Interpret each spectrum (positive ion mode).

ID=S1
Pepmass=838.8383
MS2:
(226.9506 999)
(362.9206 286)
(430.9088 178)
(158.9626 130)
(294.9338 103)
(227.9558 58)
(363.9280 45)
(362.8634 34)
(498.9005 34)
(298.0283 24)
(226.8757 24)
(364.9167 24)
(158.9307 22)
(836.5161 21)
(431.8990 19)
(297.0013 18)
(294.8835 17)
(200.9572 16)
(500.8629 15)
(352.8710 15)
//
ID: Reads as salt cluster ion (C12H8O20F6Na11+). Retention 11.3 min.

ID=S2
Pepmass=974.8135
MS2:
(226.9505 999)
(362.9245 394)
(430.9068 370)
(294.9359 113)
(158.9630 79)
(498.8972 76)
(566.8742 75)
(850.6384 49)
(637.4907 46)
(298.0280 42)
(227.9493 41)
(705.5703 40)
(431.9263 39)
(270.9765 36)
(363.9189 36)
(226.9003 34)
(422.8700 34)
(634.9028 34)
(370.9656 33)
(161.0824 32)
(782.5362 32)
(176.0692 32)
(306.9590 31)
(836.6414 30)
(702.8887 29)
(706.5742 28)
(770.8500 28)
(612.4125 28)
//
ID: Reads as salt cluster ion (C14H14O28Na15+). Retention 10.9 min.

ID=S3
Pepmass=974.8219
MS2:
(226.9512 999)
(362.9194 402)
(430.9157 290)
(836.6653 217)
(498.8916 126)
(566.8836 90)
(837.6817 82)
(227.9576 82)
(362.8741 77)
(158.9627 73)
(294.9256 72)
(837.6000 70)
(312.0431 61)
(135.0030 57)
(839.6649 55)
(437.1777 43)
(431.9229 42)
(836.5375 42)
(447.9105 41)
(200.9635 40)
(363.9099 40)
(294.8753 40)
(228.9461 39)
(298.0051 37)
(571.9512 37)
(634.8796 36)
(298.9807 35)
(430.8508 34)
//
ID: Tentative composition C63H108NO6+. A better scan would help confirm this. Much of the strong signal is not assigned to this ion. Retention 10.5 min.

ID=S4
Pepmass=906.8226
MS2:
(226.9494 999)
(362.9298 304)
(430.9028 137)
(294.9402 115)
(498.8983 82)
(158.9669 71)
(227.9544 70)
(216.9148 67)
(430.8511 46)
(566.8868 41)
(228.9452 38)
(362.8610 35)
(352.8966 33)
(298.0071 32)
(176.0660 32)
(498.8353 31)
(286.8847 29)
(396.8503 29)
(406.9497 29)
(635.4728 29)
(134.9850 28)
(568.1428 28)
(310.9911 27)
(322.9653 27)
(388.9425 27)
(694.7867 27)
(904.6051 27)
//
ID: Reads as salt cluster ion (C13H13O26Na14+). A better scan would help confirm this. Retention 10.4 min.

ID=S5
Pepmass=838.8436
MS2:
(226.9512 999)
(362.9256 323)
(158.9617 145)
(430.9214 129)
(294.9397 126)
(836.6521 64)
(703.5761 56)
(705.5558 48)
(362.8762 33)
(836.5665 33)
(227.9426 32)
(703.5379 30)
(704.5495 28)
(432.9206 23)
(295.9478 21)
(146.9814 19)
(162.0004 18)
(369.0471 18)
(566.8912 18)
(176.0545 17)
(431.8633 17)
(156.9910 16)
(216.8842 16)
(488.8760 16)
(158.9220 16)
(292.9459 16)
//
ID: Reads as salt cluster ion (C12H8O20F6Na11+). Retention 10.8 min.

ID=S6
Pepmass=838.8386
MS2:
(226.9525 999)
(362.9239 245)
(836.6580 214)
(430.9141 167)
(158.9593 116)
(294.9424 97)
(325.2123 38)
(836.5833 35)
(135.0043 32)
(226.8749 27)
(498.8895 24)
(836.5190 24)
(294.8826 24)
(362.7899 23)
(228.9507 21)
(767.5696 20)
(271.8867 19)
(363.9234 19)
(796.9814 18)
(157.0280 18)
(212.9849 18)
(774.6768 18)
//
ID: Reads as salt cluster ion (C12H8O20F6Na11+). Retention 10.5 min.

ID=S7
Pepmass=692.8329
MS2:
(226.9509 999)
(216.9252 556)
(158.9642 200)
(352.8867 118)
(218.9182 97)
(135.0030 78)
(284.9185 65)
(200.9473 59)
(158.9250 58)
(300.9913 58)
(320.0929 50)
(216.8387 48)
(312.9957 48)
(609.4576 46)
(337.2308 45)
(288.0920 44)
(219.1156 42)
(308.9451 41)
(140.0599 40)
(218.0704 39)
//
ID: Likely inorganic or metal-containing ion. Retention 10.4 min.

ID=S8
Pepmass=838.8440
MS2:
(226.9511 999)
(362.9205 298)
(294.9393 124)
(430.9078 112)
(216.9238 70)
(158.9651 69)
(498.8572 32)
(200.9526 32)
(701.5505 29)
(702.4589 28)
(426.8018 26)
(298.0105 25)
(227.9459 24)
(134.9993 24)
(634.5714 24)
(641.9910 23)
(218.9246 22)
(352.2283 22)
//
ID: Reads as salt cluster ion (C12H8O20F6Na11+). Retention 10.2 min.

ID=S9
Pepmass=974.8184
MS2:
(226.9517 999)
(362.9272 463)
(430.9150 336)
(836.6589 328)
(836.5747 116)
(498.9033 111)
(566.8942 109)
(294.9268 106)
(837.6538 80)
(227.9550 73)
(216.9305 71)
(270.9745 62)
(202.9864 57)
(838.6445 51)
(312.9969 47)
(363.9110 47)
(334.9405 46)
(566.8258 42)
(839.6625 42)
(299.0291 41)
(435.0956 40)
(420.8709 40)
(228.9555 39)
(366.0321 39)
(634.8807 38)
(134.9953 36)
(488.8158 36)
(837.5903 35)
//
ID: Tentative composition C63H108NO6+. A better scan would help confirm this. Much of the strong signal is not assigned to this ion. Retention 10.5 min.

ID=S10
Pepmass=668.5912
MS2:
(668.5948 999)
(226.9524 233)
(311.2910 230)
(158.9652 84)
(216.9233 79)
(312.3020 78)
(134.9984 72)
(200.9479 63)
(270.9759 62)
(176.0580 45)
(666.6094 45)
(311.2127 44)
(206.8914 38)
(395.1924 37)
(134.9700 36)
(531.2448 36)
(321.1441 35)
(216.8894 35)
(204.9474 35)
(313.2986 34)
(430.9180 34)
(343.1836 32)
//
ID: Tentative composition C44H78NO3+. A better scan would help confirm this. Retention 10.7 min.

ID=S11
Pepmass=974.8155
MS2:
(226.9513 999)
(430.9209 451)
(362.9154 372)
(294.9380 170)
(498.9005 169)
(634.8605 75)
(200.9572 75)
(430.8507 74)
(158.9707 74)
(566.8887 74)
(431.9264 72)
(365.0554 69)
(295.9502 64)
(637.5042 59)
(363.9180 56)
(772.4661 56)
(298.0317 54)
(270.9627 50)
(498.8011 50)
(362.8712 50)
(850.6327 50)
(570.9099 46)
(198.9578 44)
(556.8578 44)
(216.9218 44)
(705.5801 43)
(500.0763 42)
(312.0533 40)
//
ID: Tentative composition C63H108NO6+. Much of the strong signal is not assigned to this ion. Retention 11.0 min.

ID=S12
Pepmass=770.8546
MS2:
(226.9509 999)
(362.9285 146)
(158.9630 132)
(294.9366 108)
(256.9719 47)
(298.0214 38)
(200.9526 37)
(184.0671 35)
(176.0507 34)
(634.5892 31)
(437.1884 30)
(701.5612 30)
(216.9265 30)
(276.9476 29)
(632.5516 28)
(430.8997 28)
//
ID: Reads as salt cluster ion (C11H7O18F6Na10+). Retention 10.2 min.

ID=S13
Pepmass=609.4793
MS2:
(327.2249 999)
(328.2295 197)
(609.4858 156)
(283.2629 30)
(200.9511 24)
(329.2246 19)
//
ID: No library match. Tentative formulas, best first: C40H66O2P+ (92% of fragment height). Retention 10.2 min.

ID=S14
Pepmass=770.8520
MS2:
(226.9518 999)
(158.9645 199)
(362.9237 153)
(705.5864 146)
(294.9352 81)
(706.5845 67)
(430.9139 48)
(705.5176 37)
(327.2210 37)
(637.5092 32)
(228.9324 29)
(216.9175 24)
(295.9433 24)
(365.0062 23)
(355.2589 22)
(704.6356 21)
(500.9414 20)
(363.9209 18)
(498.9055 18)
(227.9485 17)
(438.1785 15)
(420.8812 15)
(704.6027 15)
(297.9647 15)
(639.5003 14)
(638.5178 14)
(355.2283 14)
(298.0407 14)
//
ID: Reads as salt cluster ion (C11H7O18F6Na10+). A better scan would help confirm this. Retention 10.9 min.

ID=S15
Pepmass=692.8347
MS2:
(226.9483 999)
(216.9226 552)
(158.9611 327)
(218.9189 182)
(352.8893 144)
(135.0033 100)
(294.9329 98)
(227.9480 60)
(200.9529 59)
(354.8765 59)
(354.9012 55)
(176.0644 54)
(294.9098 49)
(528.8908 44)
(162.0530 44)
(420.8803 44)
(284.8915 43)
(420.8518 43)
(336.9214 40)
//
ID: Likely inorganic or metal-containing ion. Retention 10.4 min.

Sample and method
Source given for the study: animalia
MS platform: maXis
Preparation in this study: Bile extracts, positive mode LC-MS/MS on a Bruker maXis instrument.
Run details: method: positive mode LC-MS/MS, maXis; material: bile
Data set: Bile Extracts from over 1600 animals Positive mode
